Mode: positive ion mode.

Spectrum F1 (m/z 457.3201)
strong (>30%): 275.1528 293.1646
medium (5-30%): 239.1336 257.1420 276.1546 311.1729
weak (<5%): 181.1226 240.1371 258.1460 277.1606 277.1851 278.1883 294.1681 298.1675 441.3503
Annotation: Formula candidates: C23H45N4O3S+, score 0.08. It comes off at 417 s.

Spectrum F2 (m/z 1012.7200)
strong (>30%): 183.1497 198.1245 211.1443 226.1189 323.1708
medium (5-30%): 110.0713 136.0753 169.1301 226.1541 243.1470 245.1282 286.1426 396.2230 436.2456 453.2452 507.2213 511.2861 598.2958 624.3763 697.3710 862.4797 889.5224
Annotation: Fragments with one fitting formula: 110.0713 C5H8N3+. Often a marker: 110.0713 (histidine immonium); isomers are possible. It comes off at 312 s.

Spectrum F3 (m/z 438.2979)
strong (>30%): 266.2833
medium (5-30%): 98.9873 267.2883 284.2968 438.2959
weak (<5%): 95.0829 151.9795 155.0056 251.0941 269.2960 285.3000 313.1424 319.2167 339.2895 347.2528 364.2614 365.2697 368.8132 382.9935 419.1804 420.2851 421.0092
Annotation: Likely the lipid LPE O-16:1 (C21H44NO6P, [M+H]+). This scan alone may not settle the call. Estimated probability 0.71. It comes off at 399 s.

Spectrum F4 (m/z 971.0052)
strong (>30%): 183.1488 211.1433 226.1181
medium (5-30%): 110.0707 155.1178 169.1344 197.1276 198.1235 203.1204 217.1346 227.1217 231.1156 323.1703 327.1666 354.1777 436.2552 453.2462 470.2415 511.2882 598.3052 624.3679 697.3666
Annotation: Fragments with one fitting formula: 169.1344 C9H17N2O+, 110.0707 C5H8N3+. It comes off at 307 s.

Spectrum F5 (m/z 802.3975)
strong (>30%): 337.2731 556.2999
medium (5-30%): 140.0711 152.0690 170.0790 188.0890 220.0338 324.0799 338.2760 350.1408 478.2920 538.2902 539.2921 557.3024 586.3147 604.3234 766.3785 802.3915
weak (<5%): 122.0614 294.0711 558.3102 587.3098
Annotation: Losses from the precursor: C12H20O10 to 478.2920. Fragments with one fitting formula: 140.0711 C7H10NO2+. It comes off at 358 s.

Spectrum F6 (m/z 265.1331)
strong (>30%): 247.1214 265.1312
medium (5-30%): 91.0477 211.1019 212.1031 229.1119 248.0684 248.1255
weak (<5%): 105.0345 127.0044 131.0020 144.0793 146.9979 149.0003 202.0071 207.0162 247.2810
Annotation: Losses from the precursor: H2O to 247.1214, 2 H2O to 229.1119, 3 H2O to 211.1019. It comes off at 368 s.

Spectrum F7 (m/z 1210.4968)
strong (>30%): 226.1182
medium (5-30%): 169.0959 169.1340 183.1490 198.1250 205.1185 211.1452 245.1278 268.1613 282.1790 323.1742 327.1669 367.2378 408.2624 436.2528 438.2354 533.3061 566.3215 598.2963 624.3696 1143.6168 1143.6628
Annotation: Fragments with one fitting formula: 169.1340 C9H17N2O+. It comes off at 305 s.

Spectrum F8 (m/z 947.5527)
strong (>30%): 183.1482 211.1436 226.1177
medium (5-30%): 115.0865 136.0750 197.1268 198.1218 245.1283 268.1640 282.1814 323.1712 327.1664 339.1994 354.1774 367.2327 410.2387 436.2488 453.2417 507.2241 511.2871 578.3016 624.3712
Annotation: Fragments with one fitting formula: 115.0865 C5H11N2O+. It comes off at 302 s.

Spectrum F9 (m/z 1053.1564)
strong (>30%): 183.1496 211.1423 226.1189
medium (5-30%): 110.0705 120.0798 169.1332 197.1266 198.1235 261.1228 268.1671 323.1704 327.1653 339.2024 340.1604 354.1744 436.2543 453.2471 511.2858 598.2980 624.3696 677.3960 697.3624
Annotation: Fragments with one fitting formula: 110.0705 C5H8N3+. Often a marker: 110.0705 (histidine immonium); isomers are possible. It comes off at 305 s.

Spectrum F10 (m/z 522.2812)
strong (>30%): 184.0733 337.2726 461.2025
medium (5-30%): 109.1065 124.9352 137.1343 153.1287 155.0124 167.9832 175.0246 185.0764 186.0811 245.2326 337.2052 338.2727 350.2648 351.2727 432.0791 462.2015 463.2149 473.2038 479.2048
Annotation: Fragments: 351.2727 C18H39O6+, 337.2726 C21H37O3+, 184.0733 C5H15NO4P+, 175.0246 C6H7O6+. Ion formula probably C24H45NO9P+. Estimated probability 0.76. It comes off at 377 s.

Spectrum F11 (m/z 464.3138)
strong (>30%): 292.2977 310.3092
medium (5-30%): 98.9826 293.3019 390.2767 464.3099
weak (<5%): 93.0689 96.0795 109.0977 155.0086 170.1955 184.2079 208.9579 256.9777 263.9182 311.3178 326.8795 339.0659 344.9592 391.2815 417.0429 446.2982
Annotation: Ion formula C23H47NO6P+; adduct and structure open. This scan alone may not settle the call. It comes off at 409 s.

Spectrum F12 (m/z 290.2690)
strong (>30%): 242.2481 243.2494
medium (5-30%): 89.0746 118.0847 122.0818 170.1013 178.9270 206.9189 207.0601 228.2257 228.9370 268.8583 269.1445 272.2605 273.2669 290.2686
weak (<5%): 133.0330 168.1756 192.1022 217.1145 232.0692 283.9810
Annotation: Assigned ions: 242.2481 C15H32NO+, 122.0818 C4H12NO3+. Ion formula probably C16H36NO3+. Estimated probability 0.80. It comes off at 324 s.

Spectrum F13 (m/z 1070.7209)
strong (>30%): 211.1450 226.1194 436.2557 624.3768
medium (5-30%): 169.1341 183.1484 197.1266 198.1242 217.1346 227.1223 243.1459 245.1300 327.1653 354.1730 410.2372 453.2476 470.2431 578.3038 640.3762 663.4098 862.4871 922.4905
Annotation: Fragments with one fitting formula: 169.1341 C9H17N2O+. It comes off at 330 s.

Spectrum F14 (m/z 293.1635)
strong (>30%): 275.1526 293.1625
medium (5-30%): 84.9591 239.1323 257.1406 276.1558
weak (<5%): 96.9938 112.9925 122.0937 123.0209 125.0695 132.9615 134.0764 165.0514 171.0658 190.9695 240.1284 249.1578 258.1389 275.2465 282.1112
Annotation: Losses from the precursor: H2O to 275.1526, 3 H2O to 239.1323. It comes off at 418 s.

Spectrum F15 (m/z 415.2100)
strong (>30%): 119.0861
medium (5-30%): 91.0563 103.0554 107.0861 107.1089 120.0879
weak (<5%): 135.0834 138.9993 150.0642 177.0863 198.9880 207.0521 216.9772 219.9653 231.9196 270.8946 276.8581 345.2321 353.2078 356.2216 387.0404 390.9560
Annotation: Ion formula C24H31O6+; adduct and structure open. This scan alone may not settle the call. Estimated probability 0.97. It comes off at 347 s.

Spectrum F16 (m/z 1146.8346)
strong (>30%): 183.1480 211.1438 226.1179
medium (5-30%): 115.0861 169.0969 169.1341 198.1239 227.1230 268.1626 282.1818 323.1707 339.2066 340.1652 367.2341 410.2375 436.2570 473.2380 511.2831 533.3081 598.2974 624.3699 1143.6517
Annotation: Fragments with one fitting formula: 169.1341 C9H17N2O+, 115.0861 C5H11N2O+. It comes off at 305 s.

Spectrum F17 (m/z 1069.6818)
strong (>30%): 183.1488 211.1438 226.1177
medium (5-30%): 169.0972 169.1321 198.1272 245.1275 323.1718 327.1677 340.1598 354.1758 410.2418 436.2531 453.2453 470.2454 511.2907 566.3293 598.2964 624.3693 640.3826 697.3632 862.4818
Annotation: Fragments with one fitting formula: 169.0972 C8H13N2O2+. It comes off at 318 s.

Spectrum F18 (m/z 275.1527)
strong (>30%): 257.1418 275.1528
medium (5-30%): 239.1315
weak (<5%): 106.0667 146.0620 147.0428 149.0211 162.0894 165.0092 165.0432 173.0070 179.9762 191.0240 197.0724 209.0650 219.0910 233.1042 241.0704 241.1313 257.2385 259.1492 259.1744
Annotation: Losses from the precursor: H2O to 257.1418, 2 H2O to 239.1315. It comes off at 419 s.

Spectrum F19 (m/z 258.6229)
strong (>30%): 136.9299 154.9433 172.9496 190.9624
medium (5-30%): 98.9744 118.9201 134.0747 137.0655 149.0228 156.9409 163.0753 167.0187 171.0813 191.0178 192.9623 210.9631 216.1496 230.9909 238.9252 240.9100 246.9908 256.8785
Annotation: Likely inorganic or metal-containing ion. Estimated probability 0.80. It comes off at 378 s.

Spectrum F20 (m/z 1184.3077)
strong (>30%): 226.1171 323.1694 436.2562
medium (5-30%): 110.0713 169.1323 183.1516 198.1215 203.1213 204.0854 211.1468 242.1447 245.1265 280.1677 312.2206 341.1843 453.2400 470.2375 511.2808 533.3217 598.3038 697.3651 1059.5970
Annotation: Fragments with one fitting formula: 110.0713 C5H8N3+. Often a marker: 110.0713 (histidine immonium); isomers are possible. It comes off at 308 s.

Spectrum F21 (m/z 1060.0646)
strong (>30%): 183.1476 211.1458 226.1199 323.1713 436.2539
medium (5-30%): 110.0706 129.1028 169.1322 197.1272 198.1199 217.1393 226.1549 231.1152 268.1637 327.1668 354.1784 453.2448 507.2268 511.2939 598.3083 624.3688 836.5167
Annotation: Fragments with one fitting formula: 129.1028 C6H13N2O+, 110.0706 C5H8N3+. Often a marker: 110.0706 (histidine immonium); isomers are possible. It comes off at 312 s.

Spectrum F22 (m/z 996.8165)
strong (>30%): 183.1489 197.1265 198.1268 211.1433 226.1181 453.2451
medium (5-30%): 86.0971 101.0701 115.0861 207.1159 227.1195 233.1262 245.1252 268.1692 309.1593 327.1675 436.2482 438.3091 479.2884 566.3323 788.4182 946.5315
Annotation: Fragments with one fitting formula: 115.0861 C5H11N2O+, 101.0701 C4H9N2O+, 86.0971 C5H12N+. Often a marker: 86.0971 (leucine or isoleucine immonium); isomers are possible. It comes off at 324 s.

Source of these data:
Organism or sample type: Homo sapiens
MS platform: maXis
This injection: clinical group: healthy; material: breast milk; extract: methanol-water (4:1); method: positive ESI, C18 RP-UPLC, maXis Impact, 5 uL injection
